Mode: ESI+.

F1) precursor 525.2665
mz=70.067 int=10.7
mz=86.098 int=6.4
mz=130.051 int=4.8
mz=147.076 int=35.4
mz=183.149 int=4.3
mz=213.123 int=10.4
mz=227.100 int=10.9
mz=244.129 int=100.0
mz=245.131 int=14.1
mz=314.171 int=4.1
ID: Likely formula C23H36N6O8 ([M+H]+, ion C23H37N6O8+). Likely class: Polypeptides. Elutes at 195 s.
Assigned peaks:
- 314.171 = C14H24N3O5+
- 244.129 = C10H18N3O4+
- 213.123 = C10H17N2O3+
- 183.149 = C10H19N2O+
- 147.076 = C5H11N2O3+
Possible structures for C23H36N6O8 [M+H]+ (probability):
- CC(C)CC(NC(=O)CNC(=O)C1CCC(=O)N1)C(=O)N1CCCC1C(=O)NC(CCC(N)=O)C(=O)O (in silico), p=0.09
- CCC(C)C(NC(=O)CNC(=O)C1CCC(=O)N1)C(=O)N1CCCC1C(=O)NC(CCC(N)=O)C(=O)O (in silico), p=0.04
- something else, p=0.87

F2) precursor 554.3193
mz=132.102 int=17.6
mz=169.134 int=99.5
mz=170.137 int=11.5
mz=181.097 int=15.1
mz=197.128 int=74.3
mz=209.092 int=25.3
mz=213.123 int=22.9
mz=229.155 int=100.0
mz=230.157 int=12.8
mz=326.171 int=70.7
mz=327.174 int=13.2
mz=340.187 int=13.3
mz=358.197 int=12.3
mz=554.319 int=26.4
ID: Low-mass fragments fit 169.134 C9H17N2O+, 132.102 C6H14NO2+. Elutes at 210 s.

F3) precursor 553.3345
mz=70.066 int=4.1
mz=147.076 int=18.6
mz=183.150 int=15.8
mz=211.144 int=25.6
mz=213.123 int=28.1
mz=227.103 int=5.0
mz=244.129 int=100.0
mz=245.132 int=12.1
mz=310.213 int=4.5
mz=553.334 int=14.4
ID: Tentatively CC(C)CC(N)C(=O)N1CCCC1C(=O)NC(C(=O)N1CCCC1C(=O)NC(CCC(N)=O)C(=O)O)C(C)C or a related isomer (C26H44N6O7, [M+H]+). Elutes at 201 s.
Assigned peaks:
- 553.334 = C26H45N6O7+ (precursor)
- 310.213 = C16H28N3O3+
- 244.129 = C10H18N3O4+
- 213.123 = C10H17N2O3+
- 211.144 = C11H19N2O2+
- 183.150 = C10H19N2O+
- 147.076 = C5H11N2O3+
Possible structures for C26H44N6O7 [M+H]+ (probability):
- CC(C)CC(N)C(=O)N1CCCC1C(=O)NC(C(=O)N1CCCC1C(=O)NC(CCC(N)=O)C(=O)O)C(C)C, p=0.53
- CCC(C)C(N)C(=O)N1CCCC1C(=O)NC(C(=O)N1CCCC1C(=O)NC(CCC(N)=O)C(=O)O)C(C)C (in silico), p=0.07
- something else, p=0.40

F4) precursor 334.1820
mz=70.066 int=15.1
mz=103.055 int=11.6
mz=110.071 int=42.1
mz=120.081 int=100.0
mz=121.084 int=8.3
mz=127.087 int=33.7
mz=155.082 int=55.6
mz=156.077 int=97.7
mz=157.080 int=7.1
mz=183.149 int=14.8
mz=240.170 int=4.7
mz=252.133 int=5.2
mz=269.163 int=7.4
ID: Low-mass fragments fit 127.087 C6H11N2O+, 110.071 C5H8N3+, 103.055 C8H7+. Commonly read as 110.071 (histidine immonium), though other structures fit. Elutes at 206 s.

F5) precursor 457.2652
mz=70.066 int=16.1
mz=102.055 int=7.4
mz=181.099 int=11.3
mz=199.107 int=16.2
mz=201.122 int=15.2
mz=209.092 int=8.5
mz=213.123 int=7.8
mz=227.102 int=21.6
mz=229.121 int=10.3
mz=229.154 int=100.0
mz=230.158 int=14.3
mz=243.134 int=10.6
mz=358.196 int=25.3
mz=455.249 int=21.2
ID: Tentatively CCC(C)C(NC(=O)C1CCCN1C(=O)C(CCC(=O)O)NC(=O)C(N)C(C)C)C(=O)O or a related isomer (C21H36N4O7, [M+H]+). Elutes at 192 s.
Assigned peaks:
- 358.196 = C16H28N3O6+ loss of C5H9NO
- 243.134 = C11H19N2O4+
- 229.154 = C11H21N2O3+
- 229.121 = C13H15N3O+•
- 227.102 = C10H15N2O4+
- 213.123 = C10H17N2O3+
- 209.092 = C10H13N2O3+
- 199.107 = C9H15N2O3+
- 102.055 = C4H8NO2+
- 70.066 = C4H8N+
Possible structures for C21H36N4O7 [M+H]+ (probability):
- CCC(C)C(NC(=O)C1CCCN1C(=O)C(CCC(=O)O)NC(=O)C(N)C(C)C)C(=O)O, p=0.18
- something else, p=0.82

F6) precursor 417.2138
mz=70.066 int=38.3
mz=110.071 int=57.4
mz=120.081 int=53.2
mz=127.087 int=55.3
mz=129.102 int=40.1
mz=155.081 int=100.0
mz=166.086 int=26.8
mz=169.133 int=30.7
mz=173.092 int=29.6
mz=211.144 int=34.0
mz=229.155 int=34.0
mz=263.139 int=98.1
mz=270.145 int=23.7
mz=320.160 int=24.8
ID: Tentative composition C21H29N4O5+. A better scan would help confirm this. Elutes at 204 s.
Assigned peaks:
- 320.160 = C16H22N3O4+ loss of C5H7NO
- 270.145 = C12H20N3O4+
- 263.139 = C14H19N2O3+
- 229.155 = C11H21N2O3+
- 211.144 = C11H19N2O2+
- 173.092 = C7H13N2O3+
- 169.133 = C9H17N2O+
- 166.086 = C9H12NO2+
- 155.081 = C7H11N2O2+
- 129.102 = C6H13N2O+
- 127.087 = C6H11N2O+
- 110.071 = C5H8N3+
Possible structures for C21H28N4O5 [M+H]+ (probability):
- NCC(=O)N1CCCC1C(=O)NC(Cc1ccccc1)C(=O)N1CCCC1C(=O)O (in silico), p=0.12
- something else, p=0.88

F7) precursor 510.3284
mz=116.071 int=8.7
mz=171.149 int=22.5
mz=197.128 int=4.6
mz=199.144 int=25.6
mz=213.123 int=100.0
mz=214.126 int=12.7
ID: Likely CC(C)C(N)C(=O)NC(C(=O)NC(C(=O)N1CCCC1C(=O)N1CCCC1C(=O)O)C(C)C)C(C)C or a close isomer (C25H43N5O6, [M+H]+). Likely class: Polypeptides. Elutes at 195 s.
Assigned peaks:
- 213.123 = C10H17N2O3+
- 199.144 = C10H19N2O2+
- 197.128 = C10H17N2O2+
- 171.149 = C9H19N2O+
- 116.071 = C5H10NO2+
Possible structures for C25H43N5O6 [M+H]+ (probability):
- CC(C)C(N)C(=O)NC(C(=O)NC(C(=O)N1CCCC1C(=O)N1CCCC1C(=O)O)C(C)C)C(C)C, p=0.78
- something else, p=0.22

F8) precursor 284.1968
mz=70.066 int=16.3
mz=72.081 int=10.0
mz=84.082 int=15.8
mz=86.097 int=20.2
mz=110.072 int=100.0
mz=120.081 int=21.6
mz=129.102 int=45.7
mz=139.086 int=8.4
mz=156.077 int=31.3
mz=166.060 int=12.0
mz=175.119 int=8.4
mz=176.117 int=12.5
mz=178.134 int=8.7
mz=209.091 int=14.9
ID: Likely formula C14H25N3O3 ([M+H]+, ion C14H26N3O3+). Likely class: Carboxylic acids and derivatives. A better scan would help confirm this. Elutes at 200 s.
Assigned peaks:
- 178.134 = C10H16N3+
- 156.077 = C6H10N3O2+
- 139.086 = C7H11N2O+
- 129.102 = C6H13N2O+
- 110.072 = C5H8N3+
- 86.097 = C5H12N+
- 72.081 = C4H10N+
- 70.066 = C4H8N+

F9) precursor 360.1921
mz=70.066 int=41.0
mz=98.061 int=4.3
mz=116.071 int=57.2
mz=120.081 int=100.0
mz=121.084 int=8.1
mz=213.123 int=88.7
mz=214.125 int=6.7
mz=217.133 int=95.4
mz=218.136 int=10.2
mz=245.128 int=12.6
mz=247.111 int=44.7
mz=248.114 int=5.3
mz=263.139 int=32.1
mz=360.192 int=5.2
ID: Likely Phe-Pro-Pro, NC(Cc1ccccc1)C(=O)N1CCCC1C(=O)N1CCCC1C(=O)O or a close isomer (C19H25N3O4, [M+H]+). Likely class: Polypeptides. Elutes at 193 s.
Assigned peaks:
- 360.192 = C19H26N3O4+ (precursor)
- 263.139 = C14H19N2O3+ loss of C5H7NO
- 247.111 = C18H15O+
- 245.128 = C14H17N2O2+
- 217.133 = C13H17N2O+
- 213.123 = C10H17N2O3+
- 116.071 = C5H10NO2+
Possible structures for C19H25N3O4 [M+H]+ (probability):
- Phe-Pro-Pro, NC(Cc1ccccc1)C(=O)N1CCCC1C(=O)N1CCCC1C(=O)O, p=0.73
- something else, p=0.27

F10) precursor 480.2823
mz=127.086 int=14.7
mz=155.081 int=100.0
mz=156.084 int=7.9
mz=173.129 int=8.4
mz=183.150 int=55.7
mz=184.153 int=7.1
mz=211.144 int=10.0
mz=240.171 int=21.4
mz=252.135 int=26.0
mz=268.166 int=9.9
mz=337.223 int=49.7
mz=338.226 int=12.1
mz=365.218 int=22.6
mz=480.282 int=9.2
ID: Tentatively CCC(C)C(NC(=O)C1CCCN1C(=O)CNC(=O)C1CCCN1)C(=O)N1CCCC1C(=O)O or a related isomer (C23H37N5O6, [M+H]+). Likely class: Polypeptides. Elutes at 209 s.
Assigned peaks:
- 480.282 = C23H38N5O6+ (precursor)
- 365.218 = C18H29N4O4+
- 337.223 = C17H29N4O3+
- 268.166 = C13H22N3O3+
- 252.135 = C12H18N3O3+
- 240.171 = C12H22N3O2+
- 211.144 = C11H19N2O2+
- 183.150 = C10H19N2O+
- 173.129 = C8H17N2O2+
- 155.081 = C7H11N2O2+
- 127.086 = C6H11N2O+
Possible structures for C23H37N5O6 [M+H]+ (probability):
- CCC(C)C(NC(=O)C1CCCN1C(=O)CNC(=O)C1CCCN1)C(=O)N1CCCC1C(=O)O, p=0.56
- CC(C)CC(NC(=O)C1CCCN1C(=O)CNC(=O)C1CCCN1)C(=O)N1CCCC1C(=O)O (in silico), p=0.03
- something else, p=0.41

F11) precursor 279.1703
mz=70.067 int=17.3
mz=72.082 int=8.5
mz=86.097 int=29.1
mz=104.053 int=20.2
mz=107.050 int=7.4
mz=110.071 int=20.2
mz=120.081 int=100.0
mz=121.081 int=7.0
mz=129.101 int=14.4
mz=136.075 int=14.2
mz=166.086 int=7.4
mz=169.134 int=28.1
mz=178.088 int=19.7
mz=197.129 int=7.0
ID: Tentatively Phenylalanylisoleucine, CCC(C)C(NC(=O)C(N)Cc1ccccc1)C(=O)O or a related isomer (C15H22N2O3, [M+H]+). Likely class: Carboxylic acids and derivatives. Elutes at 210 s.
Assigned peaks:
- 197.129 = C10H17N2O2+ loss of C5H6O
- 169.134 = C9H17N2O+
- 166.086 = C9H12NO2+
- 136.075 = C8H10NO+
- 86.097 = C5H12N+

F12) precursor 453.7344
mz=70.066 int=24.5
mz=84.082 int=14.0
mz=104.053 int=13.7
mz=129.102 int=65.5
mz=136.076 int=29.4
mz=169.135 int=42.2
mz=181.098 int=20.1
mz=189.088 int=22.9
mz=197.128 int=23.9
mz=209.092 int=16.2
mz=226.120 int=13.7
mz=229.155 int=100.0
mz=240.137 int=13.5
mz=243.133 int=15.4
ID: Low-mass fragments fit 136.076 C8H10NO+, 129.102 C6H13N2O+. Commonly read as 136.076 (tyrosine immonium), though other structures fit. Elutes at 206 s.

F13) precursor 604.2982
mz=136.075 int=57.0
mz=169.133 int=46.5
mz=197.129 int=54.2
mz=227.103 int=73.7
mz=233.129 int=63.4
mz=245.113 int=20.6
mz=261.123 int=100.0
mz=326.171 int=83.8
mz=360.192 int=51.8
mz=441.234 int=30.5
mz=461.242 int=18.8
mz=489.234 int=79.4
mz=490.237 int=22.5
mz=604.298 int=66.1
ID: Likely beta-casochemotide-1, CC(C)C(NC(=O)C1CCCN1C(=O)C(N)Cc1ccc(O)cc1)C(=O)NC(CCC(=O)O)C(=O)N1CCCC1C(=O)O or a close isomer (C29H41N5O9, [M+H]+). Likely class: Polypeptides. Elutes at 202 s.
Assigned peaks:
- 604.298 = C29H42N5O9+ (precursor)
- 489.234 = C24H33N4O7+
- 441.234 = C20H33N4O7+
- 360.192 = C19H26N3O4+
- 326.171 = C15H24N3O5+
- 261.123 = C14H17N2O3+
- 245.113 = C10H17N2O5+
- 233.129 = C13H17N2O2+
- 227.103 = C10H15N2O4+
- 197.129 = C10H17N2O2+
- 169.133 = C9H17N2O+
- 136.075 = C8H10NO+
Possible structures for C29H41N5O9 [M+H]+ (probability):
- beta-casochemotide-1, CC(C)C(NC(=O)C1CCCN1C(=O)C(N)Cc1ccc(O)cc1)C(=O)NC(CCC(=O)O)C(=O)N1CCCC1C(=O)O, p=0.74
- something else, p=0.26

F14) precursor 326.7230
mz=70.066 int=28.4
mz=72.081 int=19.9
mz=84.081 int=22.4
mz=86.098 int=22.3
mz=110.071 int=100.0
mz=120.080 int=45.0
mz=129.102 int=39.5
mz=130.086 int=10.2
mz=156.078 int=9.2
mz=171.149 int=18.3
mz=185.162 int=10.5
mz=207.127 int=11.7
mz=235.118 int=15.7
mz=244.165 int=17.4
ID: Low-mass fragments fit 110.071 C5H8N3+, 84.081 C5H10N+, 72.081 C4H10N+, 70.066 C4H8N+. Commonly read as 110.071 (histidine immonium), 84.081 (lysine or pipecolate immonium), 70.066 (proline immonium), though other structures fit. Elutes at 199 s.

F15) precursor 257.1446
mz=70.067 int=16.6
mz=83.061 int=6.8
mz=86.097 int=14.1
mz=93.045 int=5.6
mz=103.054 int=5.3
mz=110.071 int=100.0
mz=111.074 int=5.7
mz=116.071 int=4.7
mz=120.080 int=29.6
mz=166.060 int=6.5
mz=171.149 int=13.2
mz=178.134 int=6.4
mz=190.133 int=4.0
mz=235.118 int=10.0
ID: Low-mass fragments fit 171.149 C9H19N2O+, 110.071 C5H8N3+, 93.045 C5H5N2+, 83.061 C4H7N2+. Commonly read as 110.071 (histidine immonium), though other structures fit. Elutes at 198 s.

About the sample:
Source given for the study: food metagenome
Acquired on: maXis
Sample: material: Cheese_cow_semi_hard_or_soft; setting: solid material, frozen; method: C18 reverse phase UHPLC, ESI positive, Bruker maXis impact HD; extract: ethanol-water (19:1)
Project: GFOP - Food - Beverage - Data set 1
